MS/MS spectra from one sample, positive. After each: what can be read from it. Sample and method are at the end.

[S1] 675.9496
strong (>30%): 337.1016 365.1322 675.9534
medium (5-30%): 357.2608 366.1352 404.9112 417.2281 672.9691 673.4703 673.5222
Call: Not annotated. Observed at 526 s.

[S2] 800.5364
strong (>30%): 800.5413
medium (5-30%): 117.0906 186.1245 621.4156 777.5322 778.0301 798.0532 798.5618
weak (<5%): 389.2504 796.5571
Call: Low-mass fragments fit 117.0906 C6H13O2+. Observed at 529 s.

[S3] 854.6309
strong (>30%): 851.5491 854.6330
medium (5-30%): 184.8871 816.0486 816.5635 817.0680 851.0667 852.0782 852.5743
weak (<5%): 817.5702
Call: Ion formula probably C46H89NNaO11+. Another ion of the same compound would help confirm this. Observed at 529 s.

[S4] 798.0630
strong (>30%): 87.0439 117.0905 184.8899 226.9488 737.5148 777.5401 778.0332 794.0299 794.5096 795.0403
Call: Low-mass fragments fit 117.0905 C6H13O2+, 87.0439 C4H7O2+. Observed at 529 s.

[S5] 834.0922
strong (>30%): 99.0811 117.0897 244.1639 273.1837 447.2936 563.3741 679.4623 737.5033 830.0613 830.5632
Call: Unassigned. Observed at 536 s.

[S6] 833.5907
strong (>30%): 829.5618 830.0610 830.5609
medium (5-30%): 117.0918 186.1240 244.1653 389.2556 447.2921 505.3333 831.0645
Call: Unknown. Observed at 538 s.

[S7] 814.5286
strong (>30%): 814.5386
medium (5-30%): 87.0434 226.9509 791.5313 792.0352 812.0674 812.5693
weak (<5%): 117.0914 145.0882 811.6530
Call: Low-mass fragments fit 117.0914 C6H13O2+, 87.0434 C4H7O2+. Observed at 539 s.

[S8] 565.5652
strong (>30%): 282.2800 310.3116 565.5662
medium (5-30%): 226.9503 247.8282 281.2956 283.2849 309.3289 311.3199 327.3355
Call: Ion formula C36H73N2O2+; adduct and structure open. A better scan would help confirm this. Observed at 540 s.

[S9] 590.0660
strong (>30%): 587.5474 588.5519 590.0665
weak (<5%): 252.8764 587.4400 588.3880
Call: Reads as inorganic or metal-containing ion. A better scan would help confirm this. (p = 0.78). Observed at 543 s.

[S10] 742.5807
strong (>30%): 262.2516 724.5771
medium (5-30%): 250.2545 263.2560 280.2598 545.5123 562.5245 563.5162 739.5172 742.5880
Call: Ion formula C42H80NO9+; adduct and structure open. A better scan would help confirm this. Observed at 546 s.

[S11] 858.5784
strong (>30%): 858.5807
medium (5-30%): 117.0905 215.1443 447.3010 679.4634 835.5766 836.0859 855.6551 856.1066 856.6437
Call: Low-mass fragments fit 117.0905 C6H13O2+. Observed at 549 s.

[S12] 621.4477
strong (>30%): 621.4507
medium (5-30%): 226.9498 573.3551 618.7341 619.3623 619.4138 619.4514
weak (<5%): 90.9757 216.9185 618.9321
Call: Ion formula probably C38H62NaO5+. Another ion of the same compound would help confirm this. Observed at 549 s.

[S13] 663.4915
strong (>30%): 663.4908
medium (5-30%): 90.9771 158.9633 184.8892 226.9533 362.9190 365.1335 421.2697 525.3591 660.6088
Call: Ion formula probably C36H68N2NaO7+. A better scan would help confirm this. Observed at 551 s.

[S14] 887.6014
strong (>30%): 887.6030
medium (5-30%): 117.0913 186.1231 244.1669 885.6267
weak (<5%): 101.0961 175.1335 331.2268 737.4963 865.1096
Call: Low-mass fragments fit 117.0913 C6H13O2+, 101.0961 C6H13O+. Observed at 562 s.

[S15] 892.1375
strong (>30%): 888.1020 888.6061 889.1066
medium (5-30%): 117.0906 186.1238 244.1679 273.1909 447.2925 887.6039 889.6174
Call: Low-mass fragments fit 117.0906 C6H13O2+. Observed at 562 s.

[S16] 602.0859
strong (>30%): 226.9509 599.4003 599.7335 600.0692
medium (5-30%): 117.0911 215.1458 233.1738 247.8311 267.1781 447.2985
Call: Low-mass fragments fit 117.0911 C6H13O2+. Observed at 562 s.

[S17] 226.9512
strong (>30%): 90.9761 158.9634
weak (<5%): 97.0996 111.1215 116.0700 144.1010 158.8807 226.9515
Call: Reads as salt cluster ion (C3HO4F3Na3+). (p = 0.97). Observed at 564 s.

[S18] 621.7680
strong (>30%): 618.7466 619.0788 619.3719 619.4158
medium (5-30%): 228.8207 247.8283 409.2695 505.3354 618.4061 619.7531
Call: No annotation. Observed at 570 s.

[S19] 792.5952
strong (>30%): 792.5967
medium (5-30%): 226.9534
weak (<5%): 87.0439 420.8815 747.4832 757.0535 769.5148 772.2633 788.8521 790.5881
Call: Ion formula C44H83NNaO9+; adduct and structure open. Another ion of the same compound would help confirm this. Observed at 578 s.

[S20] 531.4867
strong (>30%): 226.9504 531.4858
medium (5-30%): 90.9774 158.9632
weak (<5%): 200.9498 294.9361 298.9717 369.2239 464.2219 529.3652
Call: Ion formula probably C32H64N2NaO2+. Another ion of the same compound would help confirm this. Observed at 581 s.

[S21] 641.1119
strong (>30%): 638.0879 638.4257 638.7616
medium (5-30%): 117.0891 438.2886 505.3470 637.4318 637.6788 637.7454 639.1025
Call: Ion formula probably C30H25O16+. A better scan would help confirm this. Much of the strong signal is not assigned to this ion. Observed at 582 s.

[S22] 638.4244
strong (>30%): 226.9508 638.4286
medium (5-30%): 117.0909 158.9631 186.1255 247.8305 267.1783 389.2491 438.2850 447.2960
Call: Low-mass fragments fit 117.0909 C6H13O2+. Observed at 583 s.

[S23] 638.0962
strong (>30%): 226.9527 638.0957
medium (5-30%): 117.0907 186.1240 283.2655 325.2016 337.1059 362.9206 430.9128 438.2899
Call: Low-mass fragments fit 117.0907 C6H13O2+. Observed at 584 s.

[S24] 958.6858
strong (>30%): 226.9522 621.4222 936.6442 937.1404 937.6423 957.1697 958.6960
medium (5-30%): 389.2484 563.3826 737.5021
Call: Unknown. Observed at 589 s.

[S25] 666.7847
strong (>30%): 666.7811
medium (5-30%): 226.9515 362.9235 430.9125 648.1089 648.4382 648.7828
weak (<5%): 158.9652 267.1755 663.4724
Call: Reads as inorganic or metal-containing ion. (p = 0.80). Observed at 595 s.

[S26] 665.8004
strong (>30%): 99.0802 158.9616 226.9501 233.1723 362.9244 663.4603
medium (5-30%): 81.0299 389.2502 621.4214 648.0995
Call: Reads as inorganic or metal-containing ion. A better scan would help confirm this. (p = 0.78). Observed at 595 s.

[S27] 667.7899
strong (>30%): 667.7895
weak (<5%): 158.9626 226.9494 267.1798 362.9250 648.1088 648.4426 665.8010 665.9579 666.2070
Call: Reads as inorganic or metal-containing ion. A better scan would help confirm this. (p = 0.78). Observed at 596 s.

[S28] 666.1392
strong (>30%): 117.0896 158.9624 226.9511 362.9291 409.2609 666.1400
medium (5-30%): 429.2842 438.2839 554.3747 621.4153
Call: Reads as inorganic or metal-containing ion. A better scan would help confirm this. (p = 0.78). Observed at 596 s.

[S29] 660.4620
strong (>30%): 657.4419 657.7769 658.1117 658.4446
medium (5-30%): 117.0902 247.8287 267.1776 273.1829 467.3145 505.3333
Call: No annotation. Observed at 598 s.

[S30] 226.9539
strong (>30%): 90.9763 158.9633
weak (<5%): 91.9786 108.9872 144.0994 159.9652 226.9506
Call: Reads as salt cluster ion (C3HO4F3Na3+). (p = 0.97). Observed at 600 s.

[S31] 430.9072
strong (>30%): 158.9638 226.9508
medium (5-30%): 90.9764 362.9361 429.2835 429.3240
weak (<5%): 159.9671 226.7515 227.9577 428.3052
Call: Reads as inorganic or metal-containing ion. (p = 0.80). Observed at 603 s.

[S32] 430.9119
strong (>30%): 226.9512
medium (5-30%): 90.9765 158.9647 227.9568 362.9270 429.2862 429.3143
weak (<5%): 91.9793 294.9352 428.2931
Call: Reads as inorganic or metal-containing ion. (p = 0.80). Observed at 607 s.

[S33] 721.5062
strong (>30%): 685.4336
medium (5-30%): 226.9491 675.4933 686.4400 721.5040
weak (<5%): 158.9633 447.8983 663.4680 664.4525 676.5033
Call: Ion formula probably C44H70N2O4P+. Another ion of the same compound would help confirm this. Much of the strong signal is not assigned to this ion. Observed at 614 s.

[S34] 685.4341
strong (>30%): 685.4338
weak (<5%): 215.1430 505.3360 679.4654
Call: Ion formula probably C42H63NaO4P+. Another ion of the same compound would help confirm this. Observed at 616 s.

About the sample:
Organism or sample type: Homo sapiens
Instrument: maXis
Study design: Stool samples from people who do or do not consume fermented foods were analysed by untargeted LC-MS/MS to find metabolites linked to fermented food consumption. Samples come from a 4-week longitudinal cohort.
Material: feces
Project: Danone fermentation study
